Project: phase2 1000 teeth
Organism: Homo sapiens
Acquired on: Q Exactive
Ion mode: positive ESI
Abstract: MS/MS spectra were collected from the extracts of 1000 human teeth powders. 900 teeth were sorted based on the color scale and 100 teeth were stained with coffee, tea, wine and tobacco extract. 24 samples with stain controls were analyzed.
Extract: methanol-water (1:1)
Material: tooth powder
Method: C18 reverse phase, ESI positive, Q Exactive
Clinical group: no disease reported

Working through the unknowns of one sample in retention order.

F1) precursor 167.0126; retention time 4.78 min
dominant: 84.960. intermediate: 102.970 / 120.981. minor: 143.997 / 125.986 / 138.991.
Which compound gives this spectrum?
Reads as inorganic or metal-containing ion.

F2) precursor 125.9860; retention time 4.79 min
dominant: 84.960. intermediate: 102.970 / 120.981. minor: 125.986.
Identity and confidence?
Likely calcium adduct ion: CaC3H4NO2+.

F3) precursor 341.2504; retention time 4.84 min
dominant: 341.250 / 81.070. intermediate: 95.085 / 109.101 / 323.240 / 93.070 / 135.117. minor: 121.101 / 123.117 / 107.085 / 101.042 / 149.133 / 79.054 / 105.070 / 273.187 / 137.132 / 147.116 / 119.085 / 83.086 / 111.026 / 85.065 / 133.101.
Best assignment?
Ion formula probably C20H37O2S+.
Peaks: 79.054 = C6H7+ | 81.070 = C6H9+ | 83.086 = C6H11+ | 85.065 = C5H9O+ | 93.070 = C7H9+ | 95.085 = C7H11+ | 101.042 = C5H9S+ | 105.070 = C8H9+ | 107.085 = C8H11+ | 109.101 = C8H13+ | 111.026 = C6H7S+ | 119.085 = C9H11+ | 121.101 = C9H13+ | 123.117 = C9H15+ | 133.101 = C10H13+ | 135.117 = C10H15+ | 137.132 = C10H17+ | 147.116 = C11H15+ (C9H22O2S lost) | 149.133 = C11H17+ (C9H20O2S lost) | 273.187 = C15H29O2S+ (C5H8 lost) | 323.240 = C20H35OS+ (H2O lost) | 341.250 = C20H37O2S+ (precursor)
Ranked candidates for C20H36O2S [M+H]+: 2-(2-sulfanylethyl)octadeca-9,12-dienoic acid, CCCCCC=CCC=CCCCCCCC(CCS)C(=O)O (4%) | 10-(3-octylthiiran-2-yl)dec-8-enoic acid, CCCCCCCCC1SC1CC=CCCCCCCC(=O)O (3%) | 2-[(9Z,12Z)-octadeca-9,12-dienyl]sulfanylacetic acid, CCCCCC=CCC=CCCCCCCCCSCC(=O)O (3%) | other (90%)

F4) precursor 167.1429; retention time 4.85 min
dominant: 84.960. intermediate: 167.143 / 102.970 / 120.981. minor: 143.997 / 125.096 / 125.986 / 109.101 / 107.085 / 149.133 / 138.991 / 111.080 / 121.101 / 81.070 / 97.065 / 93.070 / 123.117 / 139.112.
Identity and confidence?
Composition C11H19O+; not identified further. Much of the strong signal is not assigned to this ion.

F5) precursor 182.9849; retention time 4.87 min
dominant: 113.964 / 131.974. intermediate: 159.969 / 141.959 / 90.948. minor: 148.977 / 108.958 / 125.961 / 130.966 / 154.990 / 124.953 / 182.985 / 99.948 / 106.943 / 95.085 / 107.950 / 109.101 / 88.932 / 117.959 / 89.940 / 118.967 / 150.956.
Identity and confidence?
Likely iron adduct ion: FeC5H7N2O2+.

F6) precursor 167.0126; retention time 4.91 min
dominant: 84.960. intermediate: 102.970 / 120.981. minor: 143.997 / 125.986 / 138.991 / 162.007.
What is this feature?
Reads as inorganic or metal-containing ion.

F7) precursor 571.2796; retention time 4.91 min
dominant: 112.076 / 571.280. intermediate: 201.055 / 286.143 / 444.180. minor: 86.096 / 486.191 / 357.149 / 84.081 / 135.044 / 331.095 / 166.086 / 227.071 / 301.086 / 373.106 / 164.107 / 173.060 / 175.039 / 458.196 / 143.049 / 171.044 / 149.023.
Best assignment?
Likely formula C34H38N2O6 ([M+H]+, ion C34H39N2O6+).
Peaks: 84.081 = C5H10N+ | 86.096 = C5H12N+ | 112.076 = C6H10NO+ | 135.044 = C8H7O2+ | 166.086 = C9H12NO2+ | 201.055 = C12H9O3+ | 286.143 = C17H20NO3+ | 331.095 = C21H15O4+ | 357.149 = C24H21O3+ | 444.180 = C27H26NO5+ (C7H13NO lost) | 486.191 = C29H28NO6+ (C5H11N lost) | 571.280 = C34H39N2O6+ (precursor)
Ranked candidates for C34H38N2O6 [M+H]+: Pipercyclobutanamide A(rel), O=C(C=CC1C(C=Cc2ccc3c(c2)OCO3)C(C(=O)N2CCCCC2)C1c1ccc2c(c1)OCO2)N1CCCCC1 (11%) | O=C(C=CC1C(c2ccc3c(c2)OCO3)C=CC(C(=O)N2CCCCC2)C1c1ccc2c(c1)OCO2)N1CCCCC1 (7%) | O=C(C=CC1C(c2ccc3c(c2)OCO3)C(C=CC(=O)N2CCCCC2)C1c1ccc2c(c1)OCO2)N1CCCCC1 (5%) | O=C(C1C=CC(c2ccc3c(c2)OCO3)C(C=Cc2ccc3c(c2)OCO3)C1C(=O)N1CCCCC1)N1CCCCC1 (4%) | other (73%)

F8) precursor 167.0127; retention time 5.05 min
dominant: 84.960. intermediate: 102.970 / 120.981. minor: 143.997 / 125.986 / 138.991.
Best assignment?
Reads as inorganic or metal-containing ion.

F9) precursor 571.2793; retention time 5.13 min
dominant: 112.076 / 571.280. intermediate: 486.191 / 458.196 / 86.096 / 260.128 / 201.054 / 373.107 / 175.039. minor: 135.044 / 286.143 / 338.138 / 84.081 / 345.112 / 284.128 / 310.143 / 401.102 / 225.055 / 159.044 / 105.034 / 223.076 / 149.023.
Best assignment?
Likely formula C34H38N2O6 ([M+H]+, ion C34H39N2O6+).
Peaks: 84.081 = C5H10N+ | 86.096 = C5H12N+ | 112.076 = C6H10NO+ | 135.044 = C8H7O2+ | 159.044 = C10H7O2+ | 175.039 = C10H7O3+ | 201.054 = C12H9O3+ | 225.055 = C14H9O3+ | 260.128 = C15H18NO3+ | 284.128 = C17H18NO3+ | 286.143 = C17H20NO3+ | 310.143 = C19H20NO3+ | 338.138 = C20H20NO4+ | 345.112 = C22H17O4+ | 373.107 = C23H17O5+ (C11H22N2O lost) | 401.102 = C24H17O6+ (C10H22N2 lost) | 458.196 = C28H28NO5+ (C6H11NO lost) | 486.191 = C29H28NO6+ (C5H11N lost) | 571.280 = C34H39N2O6+ (precursor)
Ranked candidates for C34H38N2O6 [M+H]+: O=C(C1C=CC(c2ccc3c(c2)OCO3)C(C(=O)N2CCCCC2)C1C=Cc1ccc2c(c1)OCO2)N1CCCCC1 (18%) | Pipercyclobutanamide A(rel), O=C(C=CC1C(C=Cc2ccc3c(c2)OCO3)C(C(=O)N2CCCCC2)C1c1ccc2c(c1)OCO2)N1CCCCC1 (9%) | O=C(C1C=CC(c2ccc3c(c2)OCO3)C(C=Cc2ccc3c(c2)OCO3)C1C(=O)N1CCCCC1)N1CCCCC1 (9%) | O=C(C=CC1C(c2ccc3c(c2)OCO3)C=CC(C(=O)N2CCCCC2)C1c1ccc2c(c1)OCO2)N1CCCCC1 (8%) | O=C(C=CC1C(c2ccc3c(c2)OCO3)C(C=CC(=O)N2CCCCC2)C1c1ccc2c(c1)OCO2)N1CCCCC1 (3%) | other (53%)

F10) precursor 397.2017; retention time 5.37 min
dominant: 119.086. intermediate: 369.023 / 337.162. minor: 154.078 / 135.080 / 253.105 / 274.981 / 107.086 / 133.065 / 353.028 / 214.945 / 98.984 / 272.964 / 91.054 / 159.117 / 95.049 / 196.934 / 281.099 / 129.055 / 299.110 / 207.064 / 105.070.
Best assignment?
Ion formula probably C24H29O5+. A better scan would help confirm this.
Peaks: 107.086 = C8H11+ | 119.086 = C9H11+ | 135.080 = C9H11O+

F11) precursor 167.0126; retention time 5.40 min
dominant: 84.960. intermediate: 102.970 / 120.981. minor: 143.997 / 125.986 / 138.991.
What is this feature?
Reads as inorganic or metal-containing ion.

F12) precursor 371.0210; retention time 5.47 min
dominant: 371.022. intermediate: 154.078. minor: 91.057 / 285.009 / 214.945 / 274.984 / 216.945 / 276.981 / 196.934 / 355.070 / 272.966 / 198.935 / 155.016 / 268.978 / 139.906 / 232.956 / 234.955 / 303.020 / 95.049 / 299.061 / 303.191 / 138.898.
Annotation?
Reads as inorganic or metal-containing ion.

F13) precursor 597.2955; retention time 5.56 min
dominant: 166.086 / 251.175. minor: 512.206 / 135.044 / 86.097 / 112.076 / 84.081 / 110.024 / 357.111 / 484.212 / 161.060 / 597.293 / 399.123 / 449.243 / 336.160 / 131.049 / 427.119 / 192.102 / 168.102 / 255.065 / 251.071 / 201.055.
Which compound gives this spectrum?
Likely formula C36H40N2O6 ([M+H]+, ion C36H41N2O6+).
Peaks: 84.081 = C5H10N+ | 86.097 = C5H12N+ | 112.076 = C6H10NO+ | 135.044 = C8H7O2+ | 166.086 = C9H12NO2+ | 251.175 = C14H23N2O2+ | 512.206 = C31H30NO6+ (C5H11N lost) | 597.293 = C36H41N2O6+ (precursor)
Ranked candidates for C36H40N2O6 [M+H]+: O=C(C1C(C=CC=Cc2ccc3c(c2)OCO3)C(C=Cc2ccc3c(c2)OCO3)C1C(=O)N1CCCCC1)N1CCCCC1 (30%) | other (70%)

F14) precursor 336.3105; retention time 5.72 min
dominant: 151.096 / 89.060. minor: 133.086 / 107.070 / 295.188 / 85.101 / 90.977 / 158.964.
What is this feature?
[M+NH4]+ of C18H38O4; probably Triethylene Glycol Monododecyl Ether, CCCCCCCCCCCCOCCOCCOCCO or a near isomer.
Peaks: 107.070 = C4H11O3+ | 151.096 = C6H15O4+ (C12H27N lost)
Ranked candidates for C18H38O4 [M+NH4]+: Triethylene Glycol Monododecyl Ether, CCCCCCCCCCCCOCCOCCOCCO (78%) | 2-[2-(2-dodecan-2-yloxyethoxy)ethoxy]ethanol, CCCCCCCCCCC(C)OCCOCCOCCO (5%) | 2-[2-(2-dodecan-3-yloxyethoxy)ethoxy]ethanol, CCCCCCCCCC(CC)OCCOCCOCCO (4%) | other (13%)

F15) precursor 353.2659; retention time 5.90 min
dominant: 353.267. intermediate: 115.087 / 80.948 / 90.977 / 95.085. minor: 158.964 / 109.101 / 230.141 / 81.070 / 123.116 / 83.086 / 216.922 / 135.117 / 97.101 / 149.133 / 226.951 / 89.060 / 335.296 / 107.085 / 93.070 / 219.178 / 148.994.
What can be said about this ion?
Small ions: 135.117 C10H15+, 115.087 C5H11N2O+, 109.101 C8H13+, 107.085 C8H11+, 97.101 C7H13+, 95.085 C7H11+, 93.070 C7H9+, 89.060 C4H9O2+, 83.086 C6H11+, 81.070 C6H9+.
